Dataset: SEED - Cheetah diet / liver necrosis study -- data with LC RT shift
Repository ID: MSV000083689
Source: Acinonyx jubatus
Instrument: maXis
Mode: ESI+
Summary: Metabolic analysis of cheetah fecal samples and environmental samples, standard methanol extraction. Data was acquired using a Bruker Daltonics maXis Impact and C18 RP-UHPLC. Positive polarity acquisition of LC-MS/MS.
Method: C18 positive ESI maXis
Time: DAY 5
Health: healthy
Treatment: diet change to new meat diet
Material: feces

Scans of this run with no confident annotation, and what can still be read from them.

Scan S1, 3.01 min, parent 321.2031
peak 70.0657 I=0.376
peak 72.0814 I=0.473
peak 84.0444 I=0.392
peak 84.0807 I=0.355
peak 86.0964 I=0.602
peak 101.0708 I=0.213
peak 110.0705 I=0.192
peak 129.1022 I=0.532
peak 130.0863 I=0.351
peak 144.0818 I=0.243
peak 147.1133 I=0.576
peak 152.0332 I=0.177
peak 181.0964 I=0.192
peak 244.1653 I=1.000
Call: Low-mass fragments fit 147.1133 C6H15N2O2+, 130.0863 C6H12NO2+, 129.1022 C6H13N2O+, 101.0708 C4H9N2O+, 86.0964 C5H12N+, 84.0807 C5H10N+, 84.0444 C4H6NO+, 72.0814 C4H10N+, 70.0657 C4H8N+. Commonly read as 86.0964 (leucine or isoleucine immonium), 84.0807 (lysine or pipecolate immonium), 84.0444 (glutamate or glutamine fragment), though other structures fit.

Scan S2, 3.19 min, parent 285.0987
peak 84.0810 I=0.163
peak 86.0968 I=0.108
peak 110.0731 I=0.105
peak 120.0813 I=0.120 C8H10N+ (C6H3N3O3 lost)
peak 156.0689 I=0.184 C10H8N2+•
peak 159.0927 I=0.376 C10H11N2+ (C4H2N2O3 lost)
peak 171.0906 I=0.358
peak 185.0954 I=0.140
peak 186.1024 I=0.343 C11H12N3+ (C3HNO3 lost)
peak 214.0970 I=1.000 C12H12N3O+ (C2HNO2 lost)
peak 215.0998 I=0.169
peak 242.0909 I=0.228
peak 260.1043 I=0.224
peak 285.0984 I=0.758 precursor
Call: Tentative composition C14H13N4O3+.

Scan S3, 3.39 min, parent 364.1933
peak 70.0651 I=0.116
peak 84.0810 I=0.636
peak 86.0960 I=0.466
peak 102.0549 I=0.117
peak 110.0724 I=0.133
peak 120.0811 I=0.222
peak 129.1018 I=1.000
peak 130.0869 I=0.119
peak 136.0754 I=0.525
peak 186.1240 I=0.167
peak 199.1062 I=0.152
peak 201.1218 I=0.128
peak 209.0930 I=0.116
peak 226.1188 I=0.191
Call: Low-mass fragments fit 130.0869 C6H12NO2+, 120.0811 C8H10N+, 102.0549 C4H8NO2+, 86.0960 C5H12N+, 84.0810 C5H10N+, 70.0651 C4H8N+. Commonly read as 120.0811 (phenylalanine immonium), 86.0960 (leucine or isoleucine immonium), 84.0810 (lysine or pipecolate immonium), though other structures fit.

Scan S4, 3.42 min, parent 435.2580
peak 70.0652 I=0.252 C4H8N+
peak 86.0965 I=0.810 C5H12N+
peak 120.0817 I=0.260 C8H10N+
peak 129.1017 I=0.399 C6H13N2O+
peak 147.1131 I=0.240 C6H15N2O2+
peak 185.1650 I=0.780 C10H21N2O+
peak 199.1071 I=0.968 C9H15N2O3+
peak 204.1347 I=0.684 C8H18N3O3+
peak 215.1403 I=0.360 C13H20NaO+
peak 227.1032 I=1.000 C10H15N2O4+
peak 301.1503 I=0.301 C12H21N4O5+ (C8H15Na lost)
peak 318.1762 I=0.494
peak 329.1792 I=0.275 C12H26N4NaO5+ (C8H10 lost)
peak 340.1842 I=0.222 C14H27N3NaO5+ (C6H9N lost)
Call: Ion C20H36N4NaO5+, likely [M+Na]+ of C20H36N4O5; structure open. Class: Polypeptides. Another ion of the same compound would help confirm this.

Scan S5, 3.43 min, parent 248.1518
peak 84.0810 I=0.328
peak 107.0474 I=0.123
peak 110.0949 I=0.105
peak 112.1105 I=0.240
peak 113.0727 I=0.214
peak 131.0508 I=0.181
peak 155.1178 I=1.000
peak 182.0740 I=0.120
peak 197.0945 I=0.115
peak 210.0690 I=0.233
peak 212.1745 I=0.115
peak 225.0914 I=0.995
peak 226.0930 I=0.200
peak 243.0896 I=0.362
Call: Mass differences fit HCl to 212.1745. Low-mass fragments fit 155.1178 C8H15N2O+, 84.0810 C5H10N+. Commonly read as 84.0810 (lysine or pipecolate immonium), though other structures fit.

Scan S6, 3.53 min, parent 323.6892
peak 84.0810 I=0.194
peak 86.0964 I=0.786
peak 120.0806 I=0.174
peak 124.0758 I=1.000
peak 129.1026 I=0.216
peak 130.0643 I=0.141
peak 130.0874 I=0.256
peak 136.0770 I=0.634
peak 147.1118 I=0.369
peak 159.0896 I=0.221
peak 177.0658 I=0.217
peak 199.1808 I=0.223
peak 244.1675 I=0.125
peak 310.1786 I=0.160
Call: Low-mass fragments fit 120.0806 C8H10N+, 86.0964 C5H12N+, 84.0810 C5H10N+. Commonly read as 120.0806 (phenylalanine immonium), 86.0964 (leucine or isoleucine immonium), 84.0810 (lysine or pipecolate immonium), though other structures fit.

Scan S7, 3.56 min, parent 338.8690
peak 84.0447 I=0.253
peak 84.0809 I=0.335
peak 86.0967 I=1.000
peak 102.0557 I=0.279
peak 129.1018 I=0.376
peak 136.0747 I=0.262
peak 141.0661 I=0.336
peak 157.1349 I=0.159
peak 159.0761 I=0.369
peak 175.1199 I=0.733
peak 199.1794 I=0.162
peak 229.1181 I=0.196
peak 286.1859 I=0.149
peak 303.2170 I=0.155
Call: Low-mass fragments fit 102.0557 C4H8NO2+, 86.0967 C5H12N+, 84.0809 C5H10N+, 84.0447 C4H6NO+. Commonly read as 86.0967 (leucine or isoleucine immonium), 84.0809 (lysine or pipecolate immonium), 84.0447 (glutamate or glutamine fragment), though other structures fit.

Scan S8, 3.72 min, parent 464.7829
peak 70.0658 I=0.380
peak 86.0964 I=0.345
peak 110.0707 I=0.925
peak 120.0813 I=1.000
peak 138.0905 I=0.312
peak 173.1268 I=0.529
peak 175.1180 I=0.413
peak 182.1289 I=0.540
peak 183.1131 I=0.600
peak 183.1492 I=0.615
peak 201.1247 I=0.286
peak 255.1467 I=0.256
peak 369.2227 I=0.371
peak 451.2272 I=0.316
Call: Low-mass fragments fit 120.0813 C8H10N+, 110.0707 C5H8N3+, 86.0964 C5H12N+, 70.0658 C4H8N+. Commonly read as 120.0813 (phenylalanine immonium), 110.0707 (histidine immonium), 86.0964 (leucine or isoleucine immonium), though other structures fit.

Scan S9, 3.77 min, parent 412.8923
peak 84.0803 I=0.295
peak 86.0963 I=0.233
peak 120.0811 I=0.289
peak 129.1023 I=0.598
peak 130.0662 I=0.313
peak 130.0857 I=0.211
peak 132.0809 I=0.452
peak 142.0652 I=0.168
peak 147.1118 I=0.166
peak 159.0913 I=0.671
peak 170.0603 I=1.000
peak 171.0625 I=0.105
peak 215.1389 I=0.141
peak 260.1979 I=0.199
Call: Low-mass fragments fit 159.0913 C10H11N2+, 142.0652 C10H8N+, 132.0809 C9H10N+, 129.1023 C6H13N2O+, 120.0811 C8H10N+, 86.0963 C5H12N+, 84.0803 C5H10N+. Commonly read as 159.0913 (tryptophan immonium), 120.0811 (phenylalanine immonium), 86.0963 (leucine or isoleucine immonium), though other structures fit.

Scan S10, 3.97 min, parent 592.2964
peak 70.0651 I=0.241 C4H8N+
peak 84.0812 I=0.107 C5H10N+
peak 86.0960 I=0.325 C5H12N+
peak 116.0707 I=0.071 C5H10NO2+
peak 120.0816 I=0.207 C8H10N+
peak 129.1016 I=0.168 C6H13N2O+
peak 155.0823 I=0.080 C7H11N2O2+
peak 180.1021 I=0.137 C10H14NO2+
peak 199.1105 I=0.086
peak 217.1185 I=1.000 C9H17N2O4+
peak 218.1203 I=0.160
peak 235.1089 I=0.622 C12H15N2O3+
peak 236.1129 I=0.158
peak 263.1013 I=0.314 C11H13N5O3+•
Call: Ion C28H42N5O9+, likely [M+H]+ of C28H41N5O9; structure open.
Structure candidates for C28H41N5O9 [M+H]+, most likely first: CC(C)CC(NC(=O)C(Cc1ccccc1)NC(=O)C(N)CC(=O)O)C(=O)N1CCCC1C(=O)NC(C(=O)O)C(C)O (in silico) (0.07); CCC(C)C(NC(=O)C(Cc1ccccc1)NC(=O)C(N)CC(=O)O)C(=O)N1CCCC1C(=O)NC(C(=O)O)C(C)O (in silico) (0.06); not listed (0.87)

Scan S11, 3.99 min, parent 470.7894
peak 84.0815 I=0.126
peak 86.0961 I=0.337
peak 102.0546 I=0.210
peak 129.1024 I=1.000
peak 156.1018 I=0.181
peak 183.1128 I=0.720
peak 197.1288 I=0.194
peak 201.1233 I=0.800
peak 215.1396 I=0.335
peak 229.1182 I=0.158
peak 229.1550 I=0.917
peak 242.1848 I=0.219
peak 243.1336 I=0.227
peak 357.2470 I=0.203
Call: Low-mass fragments fit 156.1018 C8H14NO2+, 129.1024 C6H13N2O+, 102.0546 C4H8NO2+, 86.0961 C5H12N+. Commonly read as 86.0961 (leucine or isoleucine immonium), though other structures fit.

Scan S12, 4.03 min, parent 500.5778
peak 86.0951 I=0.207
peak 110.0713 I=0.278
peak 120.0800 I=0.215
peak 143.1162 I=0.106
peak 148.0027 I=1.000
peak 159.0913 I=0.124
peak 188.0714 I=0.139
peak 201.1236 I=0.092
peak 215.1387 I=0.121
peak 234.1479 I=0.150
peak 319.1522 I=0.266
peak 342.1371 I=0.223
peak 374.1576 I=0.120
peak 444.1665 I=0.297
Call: Low-mass fragments fit 159.0913 C10H11N2+, 110.0713 C5H8N3+. Commonly read as 110.0713 (histidine immonium), though other structures fit.

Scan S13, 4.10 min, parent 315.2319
peak 105.0703 I=0.131 C8H9+
peak 131.0857 I=0.134 C10H11+ (C11H20O2 lost)
peak 133.1006 I=0.136 C10H13+ (C11H18O2 lost)
peak 145.1008 I=0.377 C11H13+ (C10H18O2 lost)
peak 147.1169 I=0.356 C11H15+ (C10H16O2 lost)
peak 159.1158 I=0.324
peak 161.1316 I=0.368 C12H17+ (C9H14O2 lost)
peak 171.1170 I=0.187 C13H15+ (C8H16O2 lost)
peak 173.1316 I=0.220
peak 239.1788 I=0.120 C18H23+ (C3H8O2 lost)
peak 243.1743 I=0.107 C17H23O+ (C4H8O lost)
peak 255.2097 I=1.000
peak 256.2136 I=0.136
peak 297.2183 I=0.119
Call: Composition C21H31O2+; not identified further. Class: Steroids and steroid derivatives.
Structure candidates, most likely first: 17alpha-hydroxypregnenolone, CC(=O)C1(O)CCC2C3CC=C4CC(O)CCC4(C)C3CCC21C as [M+H-H2O]+ (0.30); 5beta-pregn-11-ene-3,20-dione, CC(=O)C1CCC2C3CCC4CC(=O)CCC4(C)C3C=CC12C as [M+H]+ (0.10); not listed (0.60)

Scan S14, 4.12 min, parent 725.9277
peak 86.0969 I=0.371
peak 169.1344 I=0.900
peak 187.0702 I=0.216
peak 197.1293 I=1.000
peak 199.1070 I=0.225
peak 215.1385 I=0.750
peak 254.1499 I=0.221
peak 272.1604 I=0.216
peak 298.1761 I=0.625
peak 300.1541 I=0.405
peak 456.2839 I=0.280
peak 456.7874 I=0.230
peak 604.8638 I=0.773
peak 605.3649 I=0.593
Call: Low-mass fragments fit 169.1344 C9H17N2O+, 86.0969 C5H12N+. Commonly read as 86.0969 (leucine or isoleucine immonium), though other structures fit.

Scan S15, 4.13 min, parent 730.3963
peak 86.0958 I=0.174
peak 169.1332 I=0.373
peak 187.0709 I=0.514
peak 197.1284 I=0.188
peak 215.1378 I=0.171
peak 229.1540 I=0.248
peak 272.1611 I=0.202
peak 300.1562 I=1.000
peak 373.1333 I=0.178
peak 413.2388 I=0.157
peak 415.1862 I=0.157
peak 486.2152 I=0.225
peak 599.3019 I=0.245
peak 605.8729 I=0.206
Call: Unknown.
